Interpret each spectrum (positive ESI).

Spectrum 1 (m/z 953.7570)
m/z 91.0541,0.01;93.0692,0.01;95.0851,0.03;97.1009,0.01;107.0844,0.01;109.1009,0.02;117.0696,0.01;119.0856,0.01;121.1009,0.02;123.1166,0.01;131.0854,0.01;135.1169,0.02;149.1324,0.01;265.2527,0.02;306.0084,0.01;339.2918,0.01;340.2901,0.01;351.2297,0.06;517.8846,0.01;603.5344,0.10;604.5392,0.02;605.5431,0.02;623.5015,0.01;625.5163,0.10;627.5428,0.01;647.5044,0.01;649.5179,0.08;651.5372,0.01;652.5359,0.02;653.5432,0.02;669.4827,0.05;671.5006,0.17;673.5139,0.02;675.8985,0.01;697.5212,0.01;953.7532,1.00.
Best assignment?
Best ion formula, uncertain: C61H102NaO6+. Observed at 70.4 min.
Peaks:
953.7532 C61H102NaO6+ precursor
673.5139 C43H70NaO4+
669.4827 C43H66NaO4+
647.5044 C43H67O4+
351.2297 C22H32NaO2+
265.2527 C18H33O+
149.1324 C11H17+
135.1169 C10H15+
131.0854 C10H11+
123.1166 C9H15+
121.1009 C9H13+
117.0696 C9H9+
109.1009 C8H13+
97.1009 C7H13+
95.0851 C7H11+
93.0692 C7H9+
91.0541 C7H7+

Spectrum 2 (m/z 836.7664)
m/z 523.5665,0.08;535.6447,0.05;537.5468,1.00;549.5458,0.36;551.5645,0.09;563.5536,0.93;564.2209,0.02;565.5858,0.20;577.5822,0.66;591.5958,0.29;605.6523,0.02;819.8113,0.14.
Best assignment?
Best ion formula, uncertain: C52H102NO6+. A better scan would help confirm this. Observed at 70.7 min.

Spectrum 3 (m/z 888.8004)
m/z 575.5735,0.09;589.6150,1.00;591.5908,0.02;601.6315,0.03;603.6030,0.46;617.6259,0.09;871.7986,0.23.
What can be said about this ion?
Best ion formula, uncertain: C56H106NO6+. Observed at 70.8 min.
Peaks:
871.7986 C56H105NO5+•

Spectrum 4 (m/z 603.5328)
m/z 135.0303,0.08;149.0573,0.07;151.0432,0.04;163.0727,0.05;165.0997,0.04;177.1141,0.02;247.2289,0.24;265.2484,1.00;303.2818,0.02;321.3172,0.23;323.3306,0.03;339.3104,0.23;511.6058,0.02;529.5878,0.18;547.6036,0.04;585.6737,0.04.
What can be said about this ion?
Ion formula C39H71O4+; adduct and structure open. A better scan would help confirm this. Some main peaks are unassigned, so the spectrum may be mixed. Observed at 70.5 min.

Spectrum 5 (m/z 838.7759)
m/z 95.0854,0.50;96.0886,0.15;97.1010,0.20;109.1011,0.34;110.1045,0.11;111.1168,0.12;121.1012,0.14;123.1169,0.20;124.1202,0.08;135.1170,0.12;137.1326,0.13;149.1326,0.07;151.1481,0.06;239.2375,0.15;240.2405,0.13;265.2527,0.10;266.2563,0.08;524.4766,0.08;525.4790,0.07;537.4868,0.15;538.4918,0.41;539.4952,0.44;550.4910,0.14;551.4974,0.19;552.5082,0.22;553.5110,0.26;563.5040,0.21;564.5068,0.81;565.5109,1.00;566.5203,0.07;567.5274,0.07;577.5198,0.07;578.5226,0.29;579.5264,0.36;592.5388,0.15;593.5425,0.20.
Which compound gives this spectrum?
Best ion formula, uncertain: C52H102NO6+. The selected precursor is its M+2 isotope peak. Observed at 70.8 min.

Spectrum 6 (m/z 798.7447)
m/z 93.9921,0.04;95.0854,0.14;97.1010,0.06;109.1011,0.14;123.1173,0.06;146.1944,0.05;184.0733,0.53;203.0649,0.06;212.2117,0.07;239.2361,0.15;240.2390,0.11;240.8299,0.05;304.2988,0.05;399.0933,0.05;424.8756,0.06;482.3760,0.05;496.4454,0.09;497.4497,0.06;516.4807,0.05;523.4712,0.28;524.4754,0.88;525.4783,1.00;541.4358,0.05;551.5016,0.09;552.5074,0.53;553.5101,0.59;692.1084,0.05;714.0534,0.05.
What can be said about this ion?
By mass alone: 123.1173 C9H15+, 109.1011 C8H13+, 97.1010 C7H13+, 95.0854 C7H11+. No formula scored well. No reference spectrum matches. Observed at 70.4 min.

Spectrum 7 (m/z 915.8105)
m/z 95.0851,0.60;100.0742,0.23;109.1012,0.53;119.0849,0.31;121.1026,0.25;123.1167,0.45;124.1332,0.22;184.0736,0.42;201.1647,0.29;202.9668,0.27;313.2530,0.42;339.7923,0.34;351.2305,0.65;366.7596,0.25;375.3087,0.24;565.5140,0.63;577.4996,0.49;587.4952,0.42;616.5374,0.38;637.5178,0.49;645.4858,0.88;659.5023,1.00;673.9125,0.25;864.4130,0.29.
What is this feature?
By mass alone: 123.1167 C9H15+, 119.0849 C9H11+, 109.1012 C8H13+, 95.0851 C7H11+. No formula scored well. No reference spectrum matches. Observed at 70.6 min.

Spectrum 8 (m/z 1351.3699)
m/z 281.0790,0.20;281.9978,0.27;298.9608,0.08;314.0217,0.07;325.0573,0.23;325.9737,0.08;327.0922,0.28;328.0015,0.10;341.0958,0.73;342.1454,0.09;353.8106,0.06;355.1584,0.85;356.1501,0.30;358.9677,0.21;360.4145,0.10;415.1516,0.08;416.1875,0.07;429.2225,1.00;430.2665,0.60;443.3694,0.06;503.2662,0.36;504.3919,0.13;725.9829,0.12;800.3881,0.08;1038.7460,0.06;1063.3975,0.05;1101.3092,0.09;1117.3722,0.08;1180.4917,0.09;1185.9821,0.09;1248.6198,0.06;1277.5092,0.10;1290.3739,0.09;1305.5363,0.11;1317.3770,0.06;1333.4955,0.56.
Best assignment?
Likely siloxane background ion. A better scan would help confirm this. Observed at 70.6 min.

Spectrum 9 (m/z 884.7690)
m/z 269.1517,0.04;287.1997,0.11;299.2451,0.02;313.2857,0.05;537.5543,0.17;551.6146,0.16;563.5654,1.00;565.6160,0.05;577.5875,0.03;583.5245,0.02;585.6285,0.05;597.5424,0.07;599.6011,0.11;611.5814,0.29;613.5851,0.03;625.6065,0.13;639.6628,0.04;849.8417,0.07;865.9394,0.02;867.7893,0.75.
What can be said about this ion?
Ion formula C56H102NO6+; adduct and structure open. Observed at 70.1 min.

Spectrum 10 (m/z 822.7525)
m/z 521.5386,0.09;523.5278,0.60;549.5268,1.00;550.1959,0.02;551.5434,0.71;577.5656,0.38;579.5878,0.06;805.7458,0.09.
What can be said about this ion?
Best ion formula, uncertain: C51H100NO6+. A better scan would help confirm this. Observed at 70.7 min.

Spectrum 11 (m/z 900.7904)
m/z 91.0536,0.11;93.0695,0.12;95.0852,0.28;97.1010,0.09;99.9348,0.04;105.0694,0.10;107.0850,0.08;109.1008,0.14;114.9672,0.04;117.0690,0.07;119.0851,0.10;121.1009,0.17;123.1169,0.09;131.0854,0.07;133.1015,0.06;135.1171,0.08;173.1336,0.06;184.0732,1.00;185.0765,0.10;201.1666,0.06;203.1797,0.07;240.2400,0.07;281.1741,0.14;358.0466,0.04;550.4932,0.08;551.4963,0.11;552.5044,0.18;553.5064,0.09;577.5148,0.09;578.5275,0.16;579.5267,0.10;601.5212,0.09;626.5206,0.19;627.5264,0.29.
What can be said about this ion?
By mass alone: 135.1171 C10H15+, 133.1015 C10H13+, 131.0854 C10H11+, 123.1169 C9H15+, 121.1009 C9H13+, 119.0851 C9H11+, 109.1008 C8H13+, 107.0850 C8H11+, 105.0694 C8H9+, 97.1010 C7H13+, 95.0852 C7H11+, 93.0695 C7H9+, 91.0536 C7H7+. No formula scored well. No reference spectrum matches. Observed at 70.3 min.

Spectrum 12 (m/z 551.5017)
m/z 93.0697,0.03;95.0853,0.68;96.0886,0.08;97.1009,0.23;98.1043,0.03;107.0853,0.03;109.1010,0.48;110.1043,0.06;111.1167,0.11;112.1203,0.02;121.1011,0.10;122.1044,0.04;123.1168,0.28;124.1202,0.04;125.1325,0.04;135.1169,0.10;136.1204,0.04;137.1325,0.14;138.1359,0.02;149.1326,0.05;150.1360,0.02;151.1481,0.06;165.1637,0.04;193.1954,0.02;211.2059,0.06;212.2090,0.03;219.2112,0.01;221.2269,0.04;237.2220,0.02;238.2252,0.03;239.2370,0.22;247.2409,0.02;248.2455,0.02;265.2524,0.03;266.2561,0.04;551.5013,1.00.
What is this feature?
Best ion formula, uncertain: C35H67O4+. A better scan would help confirm this. Observed at 70.5 min.
Peaks:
551.5013 C35H67O4+ precursor
265.2524 C18H33O+
239.2370 C16H31O+
221.2269 C16H29+
211.2059 C14H27O+
165.1637 C12H21+
151.1481 C11H19+
149.1326 C11H17+
137.1325 C10H17+
135.1169 C10H15+
125.1325 C9H17+
123.1168 C9H15+
121.1011 C9H13+
111.1167 C8H15+
109.1010 C8H13+
107.0853 C8H11+
97.1009 C7H13+
95.0853 C7H11+
93.0697 C7H9+

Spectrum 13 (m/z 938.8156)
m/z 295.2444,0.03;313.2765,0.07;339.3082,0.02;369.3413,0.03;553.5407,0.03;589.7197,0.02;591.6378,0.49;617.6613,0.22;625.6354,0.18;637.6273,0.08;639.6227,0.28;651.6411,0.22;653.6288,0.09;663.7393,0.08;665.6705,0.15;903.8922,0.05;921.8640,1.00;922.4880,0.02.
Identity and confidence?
Best ion formula, uncertain: C60H108NO6+. Observed at 70.8 min.

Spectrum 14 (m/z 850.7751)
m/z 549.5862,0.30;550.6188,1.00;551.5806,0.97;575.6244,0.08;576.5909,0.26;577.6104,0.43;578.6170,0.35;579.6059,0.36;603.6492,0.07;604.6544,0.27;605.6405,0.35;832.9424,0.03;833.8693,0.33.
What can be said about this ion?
Best ion formula, uncertain: C53H102NO6+. The selected precursor is its M+2 isotope peak. Observed at 70.4 min.

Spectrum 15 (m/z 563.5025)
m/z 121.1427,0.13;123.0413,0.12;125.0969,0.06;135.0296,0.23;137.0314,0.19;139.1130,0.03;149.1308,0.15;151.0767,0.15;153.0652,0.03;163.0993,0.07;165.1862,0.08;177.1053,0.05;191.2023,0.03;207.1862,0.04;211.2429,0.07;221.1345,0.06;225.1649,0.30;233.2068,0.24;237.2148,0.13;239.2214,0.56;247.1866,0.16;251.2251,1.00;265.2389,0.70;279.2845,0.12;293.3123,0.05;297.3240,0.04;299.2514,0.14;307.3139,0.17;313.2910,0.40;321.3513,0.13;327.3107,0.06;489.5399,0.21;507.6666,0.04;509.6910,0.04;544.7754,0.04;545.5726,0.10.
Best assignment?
Ion formula C36H67O4+; adduct and structure open. A better scan would help confirm this. Observed at 70.9 min.

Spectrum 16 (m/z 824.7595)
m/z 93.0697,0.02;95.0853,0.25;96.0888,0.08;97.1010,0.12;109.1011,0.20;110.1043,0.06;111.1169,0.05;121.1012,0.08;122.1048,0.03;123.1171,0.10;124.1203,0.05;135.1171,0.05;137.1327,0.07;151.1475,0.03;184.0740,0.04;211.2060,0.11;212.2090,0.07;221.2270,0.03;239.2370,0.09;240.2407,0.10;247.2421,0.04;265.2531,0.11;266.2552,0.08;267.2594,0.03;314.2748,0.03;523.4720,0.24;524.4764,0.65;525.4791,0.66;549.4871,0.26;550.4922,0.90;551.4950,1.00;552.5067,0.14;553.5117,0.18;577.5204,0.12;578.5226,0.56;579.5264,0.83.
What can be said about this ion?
Best ion formula, uncertain: C51H100NO6+. The selected precursor is its M+2 isotope peak. Observed at 70.4 min.

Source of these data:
Organism: Homo sapiens
Instrument: LTQ Orbitrap Velos
Preparation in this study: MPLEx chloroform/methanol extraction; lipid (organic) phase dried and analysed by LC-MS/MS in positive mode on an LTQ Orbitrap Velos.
Time: 3 hours
Material: Calu-3 2B4 cells
Method: lipidomics, positive mode
Treatment: icMERS-CoV infection
Data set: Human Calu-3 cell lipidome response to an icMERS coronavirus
